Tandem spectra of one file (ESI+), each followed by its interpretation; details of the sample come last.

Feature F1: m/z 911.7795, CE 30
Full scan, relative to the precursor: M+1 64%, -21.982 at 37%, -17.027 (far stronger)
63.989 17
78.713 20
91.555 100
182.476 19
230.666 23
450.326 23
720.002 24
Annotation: Best ion formula, uncertain: C57H103N2O6+. This ion alone may not settle the call. Some main peaks are unassigned, so the spectrum may be mixed. Retention 3.5 min.

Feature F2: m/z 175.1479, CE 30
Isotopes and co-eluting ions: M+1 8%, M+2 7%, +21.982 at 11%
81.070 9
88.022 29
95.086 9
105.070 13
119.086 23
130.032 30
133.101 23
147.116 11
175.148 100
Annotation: Best ion formula, uncertain: C13H19+. May be an in-source fragment. Estimated probability 0.74. Retention 3.6 min.
Peak formulas, by exact mass: 175.148 = precursor; 133.101 = C10H13+; 119.086 = C9H11+; 105.070 = C8H9+; 95.086 = C7H11+; 81.070 = C6H9+

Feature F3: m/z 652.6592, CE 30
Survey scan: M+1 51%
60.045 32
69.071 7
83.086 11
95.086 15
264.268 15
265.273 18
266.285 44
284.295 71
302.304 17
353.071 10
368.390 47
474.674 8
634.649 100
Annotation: Best ion formula, uncertain: C42H86NO3+. This spectrum alone may not be enough to confirm it. Retention 3.4 min.

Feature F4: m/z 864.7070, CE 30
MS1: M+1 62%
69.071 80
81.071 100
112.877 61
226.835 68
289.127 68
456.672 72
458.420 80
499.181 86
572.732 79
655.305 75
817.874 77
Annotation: Best ion formula, uncertain: C55H94NO6+. Some main peaks are unassigned, so the spectrum may be mixed. Retention 3.4 min.

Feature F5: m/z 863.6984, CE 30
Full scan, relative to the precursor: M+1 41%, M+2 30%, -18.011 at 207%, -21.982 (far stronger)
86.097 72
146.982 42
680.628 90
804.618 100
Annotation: Composition C49H97N2NaO6P+; not identified further. Likely class: Sphingolipids. Estimated probability 0.98. Retention 3.2 min.
Peak formulas, by exact mass: 86.097 = C5H12N+

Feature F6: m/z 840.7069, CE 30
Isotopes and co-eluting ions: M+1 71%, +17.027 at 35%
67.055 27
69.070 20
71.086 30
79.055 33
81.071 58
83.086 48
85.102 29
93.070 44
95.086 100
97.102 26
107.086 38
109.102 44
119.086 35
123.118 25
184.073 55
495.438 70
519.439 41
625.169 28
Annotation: Unknown. Retention 3.4 min.

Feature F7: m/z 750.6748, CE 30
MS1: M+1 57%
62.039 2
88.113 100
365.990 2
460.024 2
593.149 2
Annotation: Tentative formulas, best first: C50H88NO3+ (47% of fragment height); C43H93NO6P+ (54% of fragment height). Retention 3.4 min.

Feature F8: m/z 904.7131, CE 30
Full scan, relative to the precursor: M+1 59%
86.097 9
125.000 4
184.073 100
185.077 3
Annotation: Likely formula C54H98NO7P ([M+H]+, ion C54H99NO7P+). Estimated probability 0.87. Retention 3.2 min.
Peak formulas, by exact mass: 184.073 = C5H15NO4P+; 125.000 = C2H6O4P+; 86.097 = C5H12N+

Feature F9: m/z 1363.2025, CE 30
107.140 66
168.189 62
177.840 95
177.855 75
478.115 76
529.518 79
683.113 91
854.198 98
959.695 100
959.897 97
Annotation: Best ion formula, uncertain: C94H156NO4+. This ion alone may not settle the call. Some main peaks are unassigned, so the spectrum may be mixed. Retention 3.6 min.

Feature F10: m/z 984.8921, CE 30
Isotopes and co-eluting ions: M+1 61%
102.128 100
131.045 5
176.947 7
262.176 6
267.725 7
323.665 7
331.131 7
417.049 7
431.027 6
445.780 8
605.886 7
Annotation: Best ion formula, uncertain: C63H118NO6+. Estimated probability 0.72. Retention 3.6 min.

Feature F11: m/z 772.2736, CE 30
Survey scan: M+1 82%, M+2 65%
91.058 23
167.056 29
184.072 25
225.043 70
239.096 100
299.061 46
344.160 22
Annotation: Likely siloxane background ion. Estimated probability 0.95. Retention 3.6 min.

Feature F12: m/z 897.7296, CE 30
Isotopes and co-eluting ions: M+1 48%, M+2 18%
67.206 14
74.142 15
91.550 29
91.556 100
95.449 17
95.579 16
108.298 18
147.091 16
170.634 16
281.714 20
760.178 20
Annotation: Composition C55H102KO6+; not identified further. This ion alone may not settle the call. Some main peaks are unassigned, so the spectrum may be mixed. Retention 3.6 min.

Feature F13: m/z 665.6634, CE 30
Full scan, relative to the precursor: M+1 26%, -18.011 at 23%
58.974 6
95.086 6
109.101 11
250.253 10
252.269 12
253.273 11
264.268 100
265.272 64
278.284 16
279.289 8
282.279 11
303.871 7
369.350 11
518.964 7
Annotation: Composition C43H86NO3+; not identified further. The selected precursor is its M+1 isotope peak. Retention 3.4 min.

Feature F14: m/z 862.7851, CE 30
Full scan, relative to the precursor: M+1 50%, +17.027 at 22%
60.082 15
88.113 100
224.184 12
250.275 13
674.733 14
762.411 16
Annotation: Best ion formula, uncertain: C54H104NO6+. Estimated probability 0.71. Retention 3.5 min.

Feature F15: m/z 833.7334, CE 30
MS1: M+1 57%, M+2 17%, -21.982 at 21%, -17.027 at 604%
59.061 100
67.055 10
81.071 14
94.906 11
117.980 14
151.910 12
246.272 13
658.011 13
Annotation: Unassigned. Retention 3.5 min.

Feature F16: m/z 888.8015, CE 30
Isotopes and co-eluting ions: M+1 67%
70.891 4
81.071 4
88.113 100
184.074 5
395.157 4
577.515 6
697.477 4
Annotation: Best ion formula, uncertain: C56H106NO6+. This scan alone may not settle the call. Estimated probability 0.82. Retention 3.5 min.

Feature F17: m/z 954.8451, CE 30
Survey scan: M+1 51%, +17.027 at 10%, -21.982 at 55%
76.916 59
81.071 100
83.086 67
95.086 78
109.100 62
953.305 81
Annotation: Likely formula C61H108O6 ([M+NH4]+, ion C61H112NO6+). Likely class: Glycerolipids. Estimated probability 0.88. Retention 3.6 min.
Peak formulas, by exact mass: 95.086 = C7H11+; 83.086 = C6H11+; 81.071 = C6H9+

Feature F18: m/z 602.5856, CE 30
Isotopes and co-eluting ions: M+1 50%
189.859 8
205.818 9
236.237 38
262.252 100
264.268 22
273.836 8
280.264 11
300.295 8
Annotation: Composition C40H76NO2+; not identified further. This scan alone may not settle the call. Retention 3.2 min.

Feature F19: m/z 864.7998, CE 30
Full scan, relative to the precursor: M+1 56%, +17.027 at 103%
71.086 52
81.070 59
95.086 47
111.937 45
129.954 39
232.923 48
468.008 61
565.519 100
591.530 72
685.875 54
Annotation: Likely formula C54H102O6 ([M+NH4]+, ion C54H106NO6+). Retention 3.7 min.

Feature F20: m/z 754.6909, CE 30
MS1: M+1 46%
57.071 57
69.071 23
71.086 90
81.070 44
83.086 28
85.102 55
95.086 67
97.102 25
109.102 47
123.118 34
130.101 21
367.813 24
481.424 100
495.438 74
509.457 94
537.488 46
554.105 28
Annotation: Composition C46H92NO6+; not identified further. Likely class: Glycerolipids. Estimated probability 0.99. Retention 3.5 min.
Peak formulas, by exact mass: 537.488 = C34H65O4+; 509.457 = C32H61O4+; 123.118 = C9H15+; 109.102 = C8H13+; 97.102 = C7H13+; 95.086 = C7H11+; 85.102 = C6H13+; 83.086 = C6H11+; 81.070 = C6H9+; 71.086 = C5H11+; 69.071 = C5H9+; 57.071 = C4H9+

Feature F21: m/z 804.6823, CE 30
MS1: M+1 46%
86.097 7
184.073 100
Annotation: Likely formula C46H94NO7P ([M+H]+, ion C46H95NO7P+). Likely class: Glycerophospholipids. Estimated probability 0.89. Retention 3.3 min.
Peak formulas, by exact mass: 184.073 = C5H15NO4P+; 86.097 = C5H12N+

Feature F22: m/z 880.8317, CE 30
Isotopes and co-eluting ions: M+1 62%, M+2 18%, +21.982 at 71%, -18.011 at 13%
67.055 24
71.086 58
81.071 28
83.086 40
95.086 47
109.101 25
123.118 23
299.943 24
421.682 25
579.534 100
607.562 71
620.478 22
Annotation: Composition C55H110NO6+; not identified further. Estimated probability 0.98. Retention 3.7 min.
Peak formulas, by exact mass: 123.118 = C9H15+; 109.101 = C8H13+; 95.086 = C7H11+; 83.086 = C6H11+; 81.071 = C6H9+; 71.086 = C5H11+; 67.055 = C5H7+

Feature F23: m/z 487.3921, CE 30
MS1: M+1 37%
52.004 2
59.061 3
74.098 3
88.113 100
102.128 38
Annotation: Tentative formulas, best first: C27H55N2O3S+ (93% of fragment height). Retention 3.6 min.

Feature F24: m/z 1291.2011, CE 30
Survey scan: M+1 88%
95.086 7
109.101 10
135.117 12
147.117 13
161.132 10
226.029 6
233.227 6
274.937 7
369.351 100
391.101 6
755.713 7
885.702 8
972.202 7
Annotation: Unassigned. Retention 3.6 min.

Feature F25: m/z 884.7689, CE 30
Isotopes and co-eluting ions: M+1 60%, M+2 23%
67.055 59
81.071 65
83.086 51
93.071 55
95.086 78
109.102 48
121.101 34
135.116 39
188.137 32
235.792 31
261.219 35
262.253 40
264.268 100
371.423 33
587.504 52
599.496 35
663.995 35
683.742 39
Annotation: Composition C56H102NO6+; not identified further. Estimated probability 0.95. Retention 3.5 min.
Peak formulas, by exact mass: 599.496 = C38H65NO4+•; 587.504 = C38H67O4+; 262.253 = C18H32N+; 121.101 = C9H13+; 109.102 = C8H13+; 95.086 = C7H11+; 93.071 = C7H9+; 83.086 = C6H11+; 81.071 = C6H9+; 67.055 = C5H7+

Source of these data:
Source: Homo sapiens
MS platform: Thermo Q Exactive Orbitrap
Study design: Untargeted lipidomics of whole blood from patients with maple syrup urine disease (MSUD), MSUD patients after liver transplantation, and healthy controls. The study asks how blood lipid profiles differ between these groups.
Clinical group: MSUD after liver transplant
Material: whole blood
Method: reversed-phase C18, positive mode
Extract: methanol
Sample metadata: sample source: Whole blood
Dataset: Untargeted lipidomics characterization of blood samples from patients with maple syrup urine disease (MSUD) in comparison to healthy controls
